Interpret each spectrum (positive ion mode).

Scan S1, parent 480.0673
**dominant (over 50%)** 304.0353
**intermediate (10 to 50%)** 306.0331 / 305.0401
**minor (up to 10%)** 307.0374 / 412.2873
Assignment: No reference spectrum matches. Formula candidates: C18H20NNaO11P+ (94% of fragment height). Losses from the precursor: C6H8O6 to 304.0353. RT = 5.3 min

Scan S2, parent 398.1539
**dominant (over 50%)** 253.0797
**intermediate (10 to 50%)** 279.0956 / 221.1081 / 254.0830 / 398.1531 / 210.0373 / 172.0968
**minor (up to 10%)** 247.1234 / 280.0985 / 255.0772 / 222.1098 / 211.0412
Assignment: [M+H]+ of C21H23N3O3S, probably O=C(O)COCCN1CCN(C2=Nc3ccccc3Sc3ccccc32)CC1. Likely class: Benzothiazepines. (p = 0.74). RT = 4.4 min.
Annotated peaks: 172.0968 C8H14NO3+ | 210.0373 C13H8NS+ | 221.1081 C15H13N2+ | 247.1234 C17H15N2+ | 253.0797 C15H13N2S+ | 255.0772 C14H11N2O3+ | 279.0956 C17H15N2S+ | 398.1531 C21H24N3O3S+ (precursor)
Candidates for C21H23N3O3S [M+H]+, with the chance of each: O=C(O)COCCN1CCN(C2=Nc3ccccc3Sc3ccccc32)CC1 (0.74) | none of these (0.26)

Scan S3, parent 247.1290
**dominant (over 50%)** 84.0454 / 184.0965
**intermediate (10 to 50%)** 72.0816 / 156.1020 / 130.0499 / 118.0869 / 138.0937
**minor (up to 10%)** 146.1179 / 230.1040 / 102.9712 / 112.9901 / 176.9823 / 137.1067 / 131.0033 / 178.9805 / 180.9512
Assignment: [M+H]+ of C10H18N2O5; best candidate, uncertain: gamma-glutamylvaline, CC(C)C(NC(=O)CCC(N)C(=O)O)C(=O)O. Likely class: Carboxylic acids and derivatives. (p = 0.55). RT = 0.5 min.
Annotated peaks: 72.0816 C4H10N+ | 84.0454 C4H6NO+ | 118.0869 C5H12NO2+ | 130.0499 C5H8NO3+ | 137.1067 C8H13N2+ | 146.1179 C7H16NO2+ | 156.1020 C8H14NO2+ loss of C2H5NO3 | 184.0965 C9H14NO3+ loss of CH5NO2
Candidates for C10H18N2O5 [M+H]+, with the chance of each: gamma-glutamylvaline, CC(C)C(NC(=O)CCC(N)C(=O)O)C(=O)O (0.55) | 2-amino-5-[[(1S)-1-carboxybutyl]amino]-5-oxopentanoic acid, CCCC(NC(=O)CCC(N)C(=O)O)C(=O)O (0.04) | H-glu-val-oh, CC(C)C(NC(=O)C(N)CCC(=O)O)C(=O)O (0.03) | none of these (0.38)

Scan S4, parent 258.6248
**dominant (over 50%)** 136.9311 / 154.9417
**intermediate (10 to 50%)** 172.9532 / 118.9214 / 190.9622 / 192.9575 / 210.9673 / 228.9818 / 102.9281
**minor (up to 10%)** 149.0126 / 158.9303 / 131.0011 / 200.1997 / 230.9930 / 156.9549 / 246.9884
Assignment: Reads as inorganic or metal-containing ion. (p = 0.80). RT = 6.8 min

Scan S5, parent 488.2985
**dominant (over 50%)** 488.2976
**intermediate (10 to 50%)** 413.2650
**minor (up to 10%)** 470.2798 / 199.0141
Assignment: [M+Na]+ of C26H43NO6; probably glycocholic acid, CC(CCC(=O)NCC(=O)O)C1CCC2C3C(O)CC4CC(O)CCC4(C)C3CC(O)C12C or a near isomer. Likely class: Steroids and steroid derivatives. (p = 0.81). RT = 5.3 min.
Annotated peaks: 413.2650 C24H38NaO4+ loss of C2H5NO2 | 488.2976 C26H43NNaO6+ (precursor)
Candidates for C26H43NO6 [M+Na]+, with the chance of each: CC(CCC(=O)NCC(=O)O)C1CCC2C3CC(O)C4CC(O)CCC4(C)C3CC(O)C12C (0.29) | glycocholic acid, CC(CCC(=O)NCC(=O)O)C1CCC2C3C(O)CC4CC(O)CCC4(C)C3CC(O)C12C (0.14) | glycohyocholic acid, CC(CCC(=O)NCC(=O)O)C1CCC2C3C(O)C(O)C4CC(O)CCC4(C)C3CCC12C (0.09) | CC(CCC(=O)NCC(=O)O)C1CCC2C3(O)CCC4CC(O)CCC4(C)C3CC(O)C12C (0.08) | none of these (0.40)

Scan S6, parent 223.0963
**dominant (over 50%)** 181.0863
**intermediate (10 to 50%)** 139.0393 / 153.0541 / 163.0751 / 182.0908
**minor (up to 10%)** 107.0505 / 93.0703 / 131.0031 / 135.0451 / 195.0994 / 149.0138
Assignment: Composition C12H15O4+; not identified further. Likely class: Fatty Acyls. (p = 1.00). RT = 5.2 min.
Annotated peaks: 93.0703 C7H9+ | 135.0451 C8H7O2+ loss of C4H8O2 | 139.0393 C7H7O3+ loss of C5H8O | 153.0541 C8H9O3+ loss of C4H6O | 163.0751 C10H11O2+ loss of C2H4O2 | 181.0863 C10H13O3+ loss of C2H2O
Candidates for C12H16O5 [M+H-H2O]+, with the chance of each: CMPF, CCCc1oc(CCC(=O)O)c(C(=O)O)c1C (0.30) | none of these (0.70)

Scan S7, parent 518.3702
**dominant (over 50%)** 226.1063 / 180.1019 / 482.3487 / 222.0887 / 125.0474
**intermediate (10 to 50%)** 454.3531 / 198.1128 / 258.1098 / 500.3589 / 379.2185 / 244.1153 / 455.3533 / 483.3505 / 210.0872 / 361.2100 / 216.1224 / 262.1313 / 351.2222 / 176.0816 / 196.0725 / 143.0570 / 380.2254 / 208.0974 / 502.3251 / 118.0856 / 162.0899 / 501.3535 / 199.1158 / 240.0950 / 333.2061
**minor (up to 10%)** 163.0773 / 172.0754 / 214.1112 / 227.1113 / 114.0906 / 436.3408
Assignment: Likely formula C27H51NO8 ([M+H]+, ion C27H52NO8+). (p = 0.94). RT = 7.3 min.
Annotated peaks: 114.0906 C6H12NO+ | 118.0856 C5H12NO2+ | 125.0474 C6H7NO2+• | 172.0754 C11H10NO+ | 180.1019 C10H14NO2+ | 196.0725 C10H12O4+• | 198.1128 C10H16NO3+ | 208.0974 C11H14NO3+ | 216.1224 C10H18NO4+ | 222.0887 C12H14O4+• | 258.1098 C12H18O6+• | 454.3531 C26H48NO5+ loss of CH2O2 + H2O | 482.3487 C27H48NO6+ loss of 2 H2O | 500.3589 C27H50NO7+ loss of H2O
Candidates for C27H51NO8 [M+H]+, with the chance of each: CCCCCCCCCCCCCCCC(=O)OC(CO)C(O)C(O)C(=O)CNC(C(=O)O)C(C)C (in silico) (0.07) | CCCCCCCCCCCCCCCC(=O)OCC1OC(O)(CNC(C(=O)O)C(C)C)C(O)C1O (in silico) (0.04) | none of these (0.89)

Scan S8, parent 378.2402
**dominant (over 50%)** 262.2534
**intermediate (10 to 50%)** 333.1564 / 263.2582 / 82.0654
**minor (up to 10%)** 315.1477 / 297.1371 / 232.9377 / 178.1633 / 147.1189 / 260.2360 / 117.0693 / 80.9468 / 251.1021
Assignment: Composition C18H37NO5P+; not identified further. Much of the strong signal is not assigned to this ion. RT = 6.0 min

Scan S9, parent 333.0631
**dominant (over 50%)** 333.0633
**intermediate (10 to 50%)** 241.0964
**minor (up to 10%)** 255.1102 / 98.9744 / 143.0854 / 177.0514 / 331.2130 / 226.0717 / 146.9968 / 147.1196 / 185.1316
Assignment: Composition C12H14N4NaO4S+; not identified further. This ion alone may not settle the call. RT = 4.4 min

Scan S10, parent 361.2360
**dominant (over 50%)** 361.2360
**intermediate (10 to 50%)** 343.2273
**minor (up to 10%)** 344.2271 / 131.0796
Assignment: Best ion formula, uncertain: C20H34NaO4+. This ion alone may not settle the call. RT = 6.2 min

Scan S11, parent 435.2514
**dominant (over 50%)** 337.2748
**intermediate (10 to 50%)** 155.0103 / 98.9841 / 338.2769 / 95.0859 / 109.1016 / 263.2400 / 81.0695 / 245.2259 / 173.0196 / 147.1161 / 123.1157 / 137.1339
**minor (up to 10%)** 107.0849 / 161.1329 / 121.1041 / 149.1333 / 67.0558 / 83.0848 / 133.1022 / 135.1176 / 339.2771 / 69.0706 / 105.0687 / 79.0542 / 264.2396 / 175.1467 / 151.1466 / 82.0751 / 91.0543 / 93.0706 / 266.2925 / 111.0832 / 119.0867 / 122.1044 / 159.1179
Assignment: A weak lead: LPA 18:2, C21H39O7P, [M+H]+. (p = 0.58). RT = 7.2 min.
Annotated peaks: 69.0706 C5H9+ | 79.0542 C6H7+ | 81.0695 C6H9+ | 83.0848 C6H11+ | 95.0859 C7H11+ | 98.9841 H4O4P+ | 107.0849 C8H11+ | 109.1016 C8H13+ | 133.1022 C10H13+ | 135.1176 C10H15+ | 147.1161 C11H15+ | 149.1333 C11H17+ | 155.0103 C3H8O5P+ | 161.1329 C12H17+ | 245.2259 C18H29+ | 337.2748 C21H37O3+ loss of H3PO4

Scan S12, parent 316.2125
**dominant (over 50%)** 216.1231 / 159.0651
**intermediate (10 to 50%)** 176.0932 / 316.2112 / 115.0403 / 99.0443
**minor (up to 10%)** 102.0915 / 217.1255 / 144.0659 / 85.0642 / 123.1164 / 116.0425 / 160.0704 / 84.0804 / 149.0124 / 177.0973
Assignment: [M+H]+ of C16H29NO5; best candidate, uncertain: COC(=O)CCC(=O)OCCN1C(C)(C)CC(O)CC1(C)C. (p = 0.65). RT = 2.2 min.
Annotated peaks: 84.0804 C5H10N+ | 85.0642 C5H9O+ | 99.0443 C5H7O2+ | 102.0915 C5H12NO+ | 123.1164 C9H15+ | 144.0659 C6H10NO3+ | 159.0651 C7H11O4+ | 216.1231 C10H18NO4+ | 316.2112 C16H30NO5+ (precursor)
Candidates for C16H29NO5 [M+H]+, with the chance of each: COC(=O)CCC(=O)OCCN1C(C)(C)CC(O)CC1(C)C (0.65) | C=C(CC(=O)OC)OOCCN1C(C)(C)CC(O)CC1(C)C (0.06) | COC(=O)CCC(=O)OCCN1C(C)(C)CCC(O)C1(C)C (0.03) | none of these (0.26)

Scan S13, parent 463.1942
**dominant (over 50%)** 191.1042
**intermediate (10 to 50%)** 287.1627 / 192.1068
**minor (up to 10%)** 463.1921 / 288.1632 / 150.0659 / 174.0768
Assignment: [M+H]+ of C20H26N6O7; a weak lead is abacavir 5'-glucuronide, Nc1nc(NC2CC2)c2ncn(C3C=CC(COC4OC(C(=O)O)C(O)C(O)C4O)C3)c2n1 or something close to it. Likely class: Purine nucleosides. (p = 0.70). RT = 3.0 min.
Annotated peaks: 150.0659 C7H8N3O+ | 191.1042 C8H11N6+ | 287.1627 C14H19N6O+ | 463.1921 C20H27N6O7+ (precursor)
Candidates for C20H26N6O7 [M+H]+, with the chance of each: abacavir 5'-glucuronide, Nc1nc(NC2CC2)c2ncn(C3C=CC(COC4OC(C(=O)O)C(O)C(O)C4O)C3)c2n1 (0.70) | O=C(O)C1OC(Nc2nc(NC3CC3)c3ncn(C4C=CC(CO)C4)c3n2)C(O)C(O)C1O (0.03) | none of these (0.27)

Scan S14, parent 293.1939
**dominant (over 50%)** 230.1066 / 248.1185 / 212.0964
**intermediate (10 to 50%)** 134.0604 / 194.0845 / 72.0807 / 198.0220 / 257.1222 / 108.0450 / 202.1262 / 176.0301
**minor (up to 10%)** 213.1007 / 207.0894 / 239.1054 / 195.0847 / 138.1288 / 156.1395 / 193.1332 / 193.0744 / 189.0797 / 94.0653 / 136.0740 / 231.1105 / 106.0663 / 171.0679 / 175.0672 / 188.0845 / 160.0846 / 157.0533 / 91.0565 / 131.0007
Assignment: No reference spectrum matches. No formula scored well. By mass alone: 94.0653 C6H8N+, 72.0807 C4H10N+. RT = 4.2 min

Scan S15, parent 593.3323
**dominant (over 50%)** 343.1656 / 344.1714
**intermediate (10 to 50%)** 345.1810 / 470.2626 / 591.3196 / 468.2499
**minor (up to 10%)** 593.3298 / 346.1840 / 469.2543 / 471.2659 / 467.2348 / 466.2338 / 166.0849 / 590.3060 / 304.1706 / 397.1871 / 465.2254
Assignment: Likely formula C33H44N4O6 ([M+H]+, ion C33H45N4O6+). Likely class: Tetrapyrroles and derivatives. (p = 0.88). RT = 4.7 min.
Annotated peaks: 343.1656 C19H23N2O4+ | 345.1810 C19H25N2O4+ | 466.2338 C26H32N3O5+ | 467.2348 C30H31N2O3+ | 468.2499 C26H34N3O5+ | 593.3298 C33H45N4O6+ (precursor)
Candidates for C33H44N4O6 [M+H]+, with the chance of each: CCC1=C(C)C(=O)NC1CC1=NC(=Cc2[nH]c(CC3NC(=O)C(CC)C3C)c(C)c2CCC(=O)O)C(CCC(=O)O)=C1C (in silico) (0.12) | CCC=C(C)C(Cc1[nH]c(C=C2N=C(CC3NC(=O)C(C)=C3CC)C(C)=C2CCC(=O)O)c(CCC(=O)O)c1C)NC=O (0.04) | none of these (0.84)

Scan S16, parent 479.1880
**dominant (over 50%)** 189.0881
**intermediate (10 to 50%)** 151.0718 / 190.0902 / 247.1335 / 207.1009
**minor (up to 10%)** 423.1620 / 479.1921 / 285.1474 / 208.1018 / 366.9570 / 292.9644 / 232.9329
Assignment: Likely formula C20H26N6O8 ([M+H]+, ion C20H27N6O8+). (p = 0.73). RT = 2.8 min.
Annotated peaks: 151.0718 C4H11N2O4+ | 247.1335 C15H19O3+ | 423.1620 C17H23N6O7+ loss of C3H4O | 479.1921 C20H27N6O8+ (precursor)

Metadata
Source: Homo sapiens
Acquired on: maXis
Study design: Human plasma from a cohort with HIV, AIDS and depression, plus healthy participants, was profiled to test a low-biomass untargeted metabolomics protocol. Groups are defined by health status, and extraction blanks are included.
Material: blood plasma
Method: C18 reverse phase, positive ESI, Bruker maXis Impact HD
Extract: ethanol-water (9:1)
Rerun: yes
Clinical group: HIV infection
Data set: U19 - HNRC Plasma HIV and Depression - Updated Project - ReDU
